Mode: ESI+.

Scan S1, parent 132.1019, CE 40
strong (>30%): 86.0964 [C5H12N+ loss of CH2O2]
medium (5-30%): 69.0700 [C5H9+ loss of CH5NO2] 114.0644
weak (<5%): 132.1020 [precursor] 102.9889
Result: Ion C6H14NO2+, likely [M+H]+ of C6H13NO2; structure open. Likely class: Carboxylic acids and derivatives. Confidence 0.83. Retention 2.9 min.
Possible structures for C6H13NO2 [M+H]+ (probability): Norleucine, CCCCC(N)C(=O)O: 0.30 | Leucine, CC(C)CC(N)C(=O)O: 0.10 | something else: 0.60

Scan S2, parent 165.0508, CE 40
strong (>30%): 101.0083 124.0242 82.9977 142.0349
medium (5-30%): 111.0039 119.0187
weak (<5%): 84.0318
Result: Reads as magnesium adduct ion (MgC6H9N2O2+). Confidence 0.87. Retention 2.9 min.

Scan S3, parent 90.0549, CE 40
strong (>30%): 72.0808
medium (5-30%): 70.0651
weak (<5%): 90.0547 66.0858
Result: Tentative composition C3H8NO2+. Much of the strong signal is not assigned to this ion. Retention 2.9 min.

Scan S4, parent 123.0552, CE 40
strong (>30%): 123.0551 [precursor]
medium (5-30%): 80.0494 [C5H6N+ loss of HNCO]
weak (<5%): 96.0443 [C5H6NO+ loss of HCN] 78.0338 [C5H4N+ loss of CH3NO] 106.0285 [C6H4NO+ loss of NH3] 87.8853
Result: [M+H]+ of C6H6N2O; probably Nicotinamide, NC(=O)c1cccnc1 or a near isomer. Likely class: Pyridines and derivatives. Confidence 0.73. Retention 2.9 min.
Possible structures for C6H6N2O [M+H]+ (probability): Nicotinamide, NC(=O)c1cccnc1: 0.45 | something else: 0.55

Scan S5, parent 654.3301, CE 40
strong (>30%): 337.0230 [C11H15O8P2+] 338.0264 57.0701 [C4H9+] 339.0280 527.1857 394.0890 147.1165 [C11H15+] 395.0912 83.0490 [C5H7O+] 393.0851 [C15H23O8P2+] 583.2473 [C28H43NO8P2+•] 471.1220 [C20H27NO8P2+•] 148.1199
medium (5-30%): 526.1839
Result: Tentative composition C33H54NO8P2+. A better scan would help confirm this. Confidence 0.73. Retention 2.9 min.

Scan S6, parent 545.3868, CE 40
strong (>30%): 105.0004 [C3H5O2S+] 57.0701 [C4H9+] 183.1741 [C12H23O+] 95.0854 [C7H11+] 109.1011 [C8H13+] 71.0855 [C5H11+] 85.0647 [C5H9O+] 85.1010 [C6H13+] 81.0698 [C6H9+] 71.0491 [C4H7O+] 83.0854 [C6H11+] 113.0959 [C7H13O+] 69.0699 [C5H9+] 99.0803 [C6H11O+]
Result: Ion formula C30H57O6S+; adduct and structure open. A better scan would help confirm this. Confidence 0.94. Retention 3.0 min.

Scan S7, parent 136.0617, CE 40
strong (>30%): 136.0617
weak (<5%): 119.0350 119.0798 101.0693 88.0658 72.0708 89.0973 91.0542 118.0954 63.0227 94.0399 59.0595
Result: Ion formula C5H6N5+; adduct and structure open. Retention 3.0 min.

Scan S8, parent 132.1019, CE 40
strong (>30%): 86.0963 [C5H12N+ loss of CH2O2]
medium (5-30%): 69.0699 [C5H9+ loss of CH5NO2] 114.0644
weak (<5%): 132.1020 [precursor]
Result: Ion C6H14NO2+, likely [M+H]+ of C6H13NO2; structure open. Likely class: Carboxylic acids and derivatives. Confidence 0.77. Retention 3.1 min.
Possible structures for C6H13NO2 [M+H]+ (probability): Leucine, CC(C)CC(N)C(=O)O: 0.34 | Isoleucine, CCC(C)C(N)C(=O)O: 0.07 | something else: 0.59

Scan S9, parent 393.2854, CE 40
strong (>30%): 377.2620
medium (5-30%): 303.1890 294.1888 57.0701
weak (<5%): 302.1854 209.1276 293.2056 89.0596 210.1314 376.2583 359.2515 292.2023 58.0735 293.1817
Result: Tentative composition C21H37N4O3+. Much of the strong signal is not assigned to this ion. Retention 3.1 min.

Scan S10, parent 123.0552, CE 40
strong (>30%): 123.0552 [precursor]
medium (5-30%): 80.0494 [C5H6N+ loss of HNCO]
weak (<5%): 96.0443 [C5H6NO+ loss of HCN] 81.0698 78.0337 [C5H4N+ loss of CH3NO] 106.0286 [C6H4NO+ loss of NH3] 61.0075 66.0258 70.0123
Result: [M+H]+ of C6H6N2O; probably Nicotinamide, NC(=O)c1cccnc1 or a near isomer. Likely class: Pyridines and derivatives. Confidence 0.71. Retention 3.1 min.
Possible structures for C6H6N2O [M+H]+ (probability): Nicotinamide, NC(=O)c1cccnc1: 0.44 | something else: 0.56

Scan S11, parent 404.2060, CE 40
strong (>30%): 105.0698 [C8H9+] 106.0731 121.0646 [C8H9O+]
medium (5-30%): 122.0680 69.0335 [C4H5O+] 93.0698 [C7H9+] 85.0283 [C4H5O2+] 83.0490 [C5H7O+] 94.0731 111.0439 [C6H7O2+] 129.0545 [C6H9O3+]
weak (<5%): 70.0368 57.0337 [C3H5O+] 61.0285
Result: Ion C22H30NO6+, likely [M+NH4]+ of C22H26O6; structure open. Confidence 0.74. Retention 3.2 min.
Possible structures for C22H26O6 [M+NH4]+ (probability): Cc1ccc(C2OC3COC(c4ccc(C)cc4)OC3C(C(O)CO)O2)cc1: 0.38 | Cc1ccccc1C1(C)OC2COC(c3ccccc3)OC2C(C(O)CO)O1: 0.07 | Cc1ccc(C2OCC(C(O)C(O)C3COC(c4ccc(C)cc4)O3)O2)cc1: 0.06 | Cc1ccc(C2OCC(C3OC(c4ccc(C)cc4)OC3C(O)CO)O2)cc1: 0.05 | Cc1ccccc1C1OC2COC(c3ccccc3C)OC2C(C(O)CO)O1: 0.03 | something else: 0.41

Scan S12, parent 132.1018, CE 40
strong (>30%): 86.0963 [C5H12N+ loss of CH2O2]
medium (5-30%): 69.0699 [C5H9+ loss of CH5NO2]
weak (<5%): 114.0644 120.9496
Result: Ion C6H14NO2+, likely [M+H]+ of C6H13NO2; structure open. Likely class: Carboxylic acids and derivatives. Confidence 0.86. Retention 3.3 min.
Possible structures for C6H13NO2 [M+H]+ (probability): Norleucine, CCCCC(N)C(=O)O: 0.30 | Leucine, CC(C)CC(N)C(=O)O: 0.12 | Isoleucine, CCC(C)C(N)C(=O)O: 0.03 | something else: 0.55

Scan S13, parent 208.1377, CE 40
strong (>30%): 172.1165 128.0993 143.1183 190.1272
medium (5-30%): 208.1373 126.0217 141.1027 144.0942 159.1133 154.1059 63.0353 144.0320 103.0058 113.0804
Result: Losses from the precursor: H2O to 190.1272, 2 H2O to 172.1165, 3 H2O to 154.1059. No formula scored well. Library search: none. Retention 3.3 min.

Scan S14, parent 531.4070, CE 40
strong (>30%): 105.0004 [C3H5O2S+] 57.0701 [C4H9+] 71.0855 [C5H11+]
medium (5-30%): 73.0283 [C3H5O2+] 85.1011 [C6H13+] 77.0055 [C2H5OS+] 55.0181 [C3H3O+] 69.0699 [C5H9+]
weak (<5%): 97.1011 58.9951 55.0544 83.0854 123.0109 86.9897
Result: [M+H]+ of C30H58O5S; probably CCCCCCCCCCCCOC(=O)CCSCCC(=O)OCCCCCCC(O)CCCCC or a near isomer. Likely class: Carboxylic acids and derivatives. Confidence 0.87. Retention 3.3 min.
Possible structures for C30H58O5S [M+H]+ (probability): Didodecyl 3,3'-sulphinylbispropionate, CCCCCCCCCCCCOC(=O)CC[S+]([O-])CCC(=O)OCCCCCCCCCCCC: 0.30 | CCCCCCCCCCCCOC(=O)CCSCCC(=O)OCCCCCCC(O)CCCCC: 0.05 | CCCCCCCCCCCCOC(=O)CCSCC(O)C(=O)OCCCCCCCCCCCC: 0.04 | CC(C)CCCCCCCCCOC(=O)CC[S+]([O-])CCC(=O)OCCCCCCCCCC(C)C (in silico): 0.03 | CCCCCCCCCCCCOC(=O)CCSCCC(=O)OCCCCCCCCCCCCO (in silico): 0.03 | something else: 0.55

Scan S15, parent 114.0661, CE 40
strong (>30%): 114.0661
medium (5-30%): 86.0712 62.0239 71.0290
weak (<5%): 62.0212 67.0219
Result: Ion C4H8N3O+, likely [M+H]+ of C4H7N3O; structure open. Retention 3.3 min.

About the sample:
Sample origin: Mus musculus
Mass spectrometer: Thermo Q Exactive Orbitrap
Study design: Mouse embryonic stem cell derived eye organoids were analysed by LC-MS/MS without isotopic labeling to document the natural abundance of isotopic carbons in metabolites. Three biologically independent samples were collected with no treatment.
Genotype: wild type
Strain: Rx-GFP knock-in EB5 embryonic stem cell line
Treatment: none (no isotopic labeling)
Extract: 80% methanol
Material: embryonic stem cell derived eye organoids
Study: Natural abundance of isotopic metabolite detection in mouse eye orgnaoids.
